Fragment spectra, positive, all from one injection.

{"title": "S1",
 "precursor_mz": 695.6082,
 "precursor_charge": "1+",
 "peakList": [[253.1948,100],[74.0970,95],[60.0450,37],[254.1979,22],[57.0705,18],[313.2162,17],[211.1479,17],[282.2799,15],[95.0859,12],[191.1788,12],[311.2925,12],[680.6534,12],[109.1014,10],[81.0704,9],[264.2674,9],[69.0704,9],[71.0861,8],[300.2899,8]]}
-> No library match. No confident formula. By mass alone: 109.1014 C8H13+, 95.0859 C7H11+, 81.0704 C6H9+, 74.0970 C4H12N+, 69.0704 C5H9+. tR 12.8 min.

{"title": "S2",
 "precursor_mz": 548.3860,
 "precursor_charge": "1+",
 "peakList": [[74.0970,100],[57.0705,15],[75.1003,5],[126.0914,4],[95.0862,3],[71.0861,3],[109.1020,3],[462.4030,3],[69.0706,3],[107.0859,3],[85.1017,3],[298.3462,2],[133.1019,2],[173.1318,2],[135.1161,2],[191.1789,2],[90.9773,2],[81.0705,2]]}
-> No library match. Tentative formulas, best first: C32H55NO4P+ (score 0.33, explains 46%). By mass alone: 74.0970 C4H12N+. tR 12.9 min.

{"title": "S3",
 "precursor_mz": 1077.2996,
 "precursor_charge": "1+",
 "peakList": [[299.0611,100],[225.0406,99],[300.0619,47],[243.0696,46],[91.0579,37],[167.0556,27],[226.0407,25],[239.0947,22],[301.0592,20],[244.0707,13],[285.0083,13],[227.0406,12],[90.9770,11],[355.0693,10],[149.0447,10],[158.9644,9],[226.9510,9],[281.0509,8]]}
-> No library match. No confident formula. By mass alone: 149.0447 C5H9O5+. tR 12.9 min.

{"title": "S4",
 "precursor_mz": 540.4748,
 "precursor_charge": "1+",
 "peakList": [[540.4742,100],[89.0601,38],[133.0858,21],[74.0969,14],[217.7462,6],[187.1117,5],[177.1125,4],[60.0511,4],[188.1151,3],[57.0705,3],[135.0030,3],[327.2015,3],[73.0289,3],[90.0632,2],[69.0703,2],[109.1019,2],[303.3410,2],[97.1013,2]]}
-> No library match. No confident formula. By mass alone: 97.1013 C7H13+, 89.0601 C4H9O2+, 74.0969 C4H12N+, 73.0289 C3H5O2+, 69.0703 C5H9+. Possible markers: 89.0601 (polyethylene glycol unit). tR 13.0 min.

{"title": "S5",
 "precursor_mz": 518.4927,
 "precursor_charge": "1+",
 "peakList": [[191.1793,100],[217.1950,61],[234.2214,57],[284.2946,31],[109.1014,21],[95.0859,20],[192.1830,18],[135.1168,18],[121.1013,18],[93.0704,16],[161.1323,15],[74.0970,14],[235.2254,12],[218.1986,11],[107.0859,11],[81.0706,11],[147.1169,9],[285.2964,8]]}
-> Tentative composition C34H64NO2+. (p = 0.60). tR 13.0 min.
Annotated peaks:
m/z 284.2946 C18H38NO+
m/z 234.2214 C16H28N+
m/z 217.1950 C16H25+
m/z 191.1793 C14H23+
m/z 161.1323 C12H17+
m/z 109.1014 C8H13+
m/z 107.0859 C8H11+
m/z 95.0859 C7H11+
m/z 93.0704 C7H9+
m/z 81.0706 C6H9+
m/z 74.0970 C4H12N+

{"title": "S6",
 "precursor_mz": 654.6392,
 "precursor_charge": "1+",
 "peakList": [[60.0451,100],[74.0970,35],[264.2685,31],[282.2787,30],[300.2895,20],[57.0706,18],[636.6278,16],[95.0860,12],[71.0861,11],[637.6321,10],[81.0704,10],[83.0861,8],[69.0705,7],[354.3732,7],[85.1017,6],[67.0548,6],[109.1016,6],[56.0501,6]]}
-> Tentatively the lipid Cer 41:0;O3 (C41H83NO4, [M+H]+). (p = 0.57). tR 13.0 min.
Annotated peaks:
m/z 354.3732 C23H48NO+
m/z 300.2895 C18H38NO2+
m/z 282.2787 C18H36NO+
m/z 264.2685 C18H34N+
m/z 109.1016 C8H13+
m/z 95.0860 C7H11+
m/z 85.1017 C6H13+
m/z 83.0861 C6H11+
m/z 81.0704 C6H9+
m/z 74.0970 C4H12N+
m/z 71.0861 C5H11+
m/z 69.0705 C5H9+
m/z 67.0548 C5H7+
m/z 60.0451 C2H6NO+
m/z 57.0706 C4H9+
m/z 56.0501 C3H6N+

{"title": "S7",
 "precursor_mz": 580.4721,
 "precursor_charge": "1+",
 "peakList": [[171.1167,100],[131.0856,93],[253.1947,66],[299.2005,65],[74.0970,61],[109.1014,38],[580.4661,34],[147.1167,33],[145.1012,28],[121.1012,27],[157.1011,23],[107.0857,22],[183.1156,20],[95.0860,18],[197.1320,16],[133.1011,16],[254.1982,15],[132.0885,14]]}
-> Tentative composition C38H62NO3+. (p = 0.62). tR 13.3 min.
Annotated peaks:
m/z 299.2005 C20H27O2+
m/z 253.1947 C19H25+
m/z 197.1320 C15H17+
m/z 171.1167 C13H15+
m/z 157.1011 C12H13+
m/z 109.1014 C8H13+
m/z 107.0857 C8H11+
m/z 95.0860 C7H11+
m/z 74.0970 C4H12N+

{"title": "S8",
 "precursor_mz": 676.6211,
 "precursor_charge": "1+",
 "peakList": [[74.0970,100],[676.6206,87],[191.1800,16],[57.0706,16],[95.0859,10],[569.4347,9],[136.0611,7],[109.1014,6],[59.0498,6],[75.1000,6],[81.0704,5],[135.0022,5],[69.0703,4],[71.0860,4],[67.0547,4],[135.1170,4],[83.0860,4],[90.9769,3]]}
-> Tentatively the lipid Cer 41:0;O3 (C41H83NO4, [M+Na]+). Another ion of the same compound would help confirm this. (p = 0.54). tR 13.3 min.
Annotated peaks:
m/z 676.6206 precursor
m/z 191.1800 C14H23+
m/z 136.0611 C4H10NO4+
m/z 109.1014 C8H13+
m/z 95.0859 C7H11+
m/z 81.0704 C6H9+
m/z 74.0970 C4H12N+
m/z 71.0860 C5H11+
m/z 69.0703 C5H9+
m/z 59.0498 C3H7O+
m/z 57.0706 C4H9+

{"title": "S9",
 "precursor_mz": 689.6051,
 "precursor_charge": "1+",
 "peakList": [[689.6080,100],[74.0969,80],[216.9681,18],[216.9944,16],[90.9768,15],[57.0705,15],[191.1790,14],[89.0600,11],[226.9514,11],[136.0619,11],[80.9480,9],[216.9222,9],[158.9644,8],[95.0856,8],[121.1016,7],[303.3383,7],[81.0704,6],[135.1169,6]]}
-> Composition C42H82NaO5+; not identified further. Another ion of the same compound would help confirm this. Some main peaks are unassigned, so the spectrum may be mixed. tR 13.5 min.

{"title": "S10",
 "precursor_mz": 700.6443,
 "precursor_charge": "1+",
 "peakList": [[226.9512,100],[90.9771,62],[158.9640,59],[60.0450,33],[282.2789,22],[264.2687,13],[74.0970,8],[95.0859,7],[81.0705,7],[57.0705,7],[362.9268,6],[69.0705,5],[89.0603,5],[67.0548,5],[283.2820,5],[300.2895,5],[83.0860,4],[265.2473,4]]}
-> Tentative composition C42H86NO6+. Another ion of the same compound would help confirm this. Some main peaks are unassigned, so the spectrum may be mixed. tR 13.5 min.

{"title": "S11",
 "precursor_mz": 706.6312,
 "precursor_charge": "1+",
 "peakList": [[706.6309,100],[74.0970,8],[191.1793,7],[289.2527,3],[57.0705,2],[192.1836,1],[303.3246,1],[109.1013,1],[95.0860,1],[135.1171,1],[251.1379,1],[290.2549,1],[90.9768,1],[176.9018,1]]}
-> Probably Cer 42:0;O4, C42H85NO5, as [M+Na]+. Another ion of the same compound would help confirm this. (p = 0.80). tR 13.5 min.
Annotated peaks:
m/z 706.6309 precursor
m/z 289.2527 C20H33O+
m/z 191.1793 C14H23+
m/z 109.1013 C8H13+
m/z 95.0860 C7H11+
m/z 74.0970 C4H12N+
m/z 57.0705 C4H9+

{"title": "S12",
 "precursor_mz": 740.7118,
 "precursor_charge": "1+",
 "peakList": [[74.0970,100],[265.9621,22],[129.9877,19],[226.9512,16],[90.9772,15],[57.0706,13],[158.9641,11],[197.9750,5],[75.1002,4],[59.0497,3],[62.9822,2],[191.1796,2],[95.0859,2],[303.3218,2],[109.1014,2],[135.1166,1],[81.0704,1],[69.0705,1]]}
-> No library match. Tentative formulas, best first: C46H94NO5+ (score 0.34, explains 36%). By mass alone: 74.0970 C4H12N+. tR 13.5 min.

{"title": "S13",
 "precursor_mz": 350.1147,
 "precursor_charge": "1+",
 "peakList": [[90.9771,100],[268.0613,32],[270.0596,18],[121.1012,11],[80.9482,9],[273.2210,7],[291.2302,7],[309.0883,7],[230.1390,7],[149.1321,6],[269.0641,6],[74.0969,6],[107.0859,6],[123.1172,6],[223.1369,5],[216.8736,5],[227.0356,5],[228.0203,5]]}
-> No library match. No confident formula. By mass alone: 107.0859 C8H11+, 74.0969 C4H12N+. tR 13.6 min.

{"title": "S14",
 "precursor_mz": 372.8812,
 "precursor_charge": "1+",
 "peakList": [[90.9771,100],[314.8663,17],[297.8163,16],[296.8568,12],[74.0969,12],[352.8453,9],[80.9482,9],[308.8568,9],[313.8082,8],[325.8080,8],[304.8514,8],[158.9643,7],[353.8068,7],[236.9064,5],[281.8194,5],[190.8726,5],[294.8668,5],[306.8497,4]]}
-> Likely inorganic or metal-containing ion. (p = 0.80). tR 13.7 min.

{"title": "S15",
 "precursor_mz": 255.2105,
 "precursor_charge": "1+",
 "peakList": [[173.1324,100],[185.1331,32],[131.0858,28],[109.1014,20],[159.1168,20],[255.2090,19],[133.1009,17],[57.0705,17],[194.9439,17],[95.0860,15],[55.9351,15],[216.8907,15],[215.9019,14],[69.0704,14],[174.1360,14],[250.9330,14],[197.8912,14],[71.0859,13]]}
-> Tentative composition C19H27+. (p = 0.60). tR 13.9 min.
Annotated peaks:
m/z 255.2090 precursor
m/z 185.1331 C14H17+ (C5H10 lost)
m/z 109.1014 C8H13+
m/z 95.0860 C7H11+
m/z 71.0859 C5H11+
m/z 69.0704 C5H9+
m/z 57.0705 C4H9+

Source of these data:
Source given for the study: environmental samples
Acquired on: Q Exactive HF
Preparation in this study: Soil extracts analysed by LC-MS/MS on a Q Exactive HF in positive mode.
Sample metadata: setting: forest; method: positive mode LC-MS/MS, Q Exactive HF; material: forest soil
Data set: Tuebingen Forest Soil Meta-Metabolome
